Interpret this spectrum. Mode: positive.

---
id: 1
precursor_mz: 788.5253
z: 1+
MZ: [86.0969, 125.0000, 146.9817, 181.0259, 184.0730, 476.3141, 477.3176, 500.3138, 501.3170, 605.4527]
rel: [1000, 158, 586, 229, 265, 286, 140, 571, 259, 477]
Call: By mass alone: 86.0969 C5H12N+. Retention 3284 s.

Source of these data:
Species: Vulcanidas insolatus
Acquired on: Q Exactive
Preparation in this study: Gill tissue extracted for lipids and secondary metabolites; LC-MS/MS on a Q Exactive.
Material: gill tissue
Title: Bathymodiolus comp
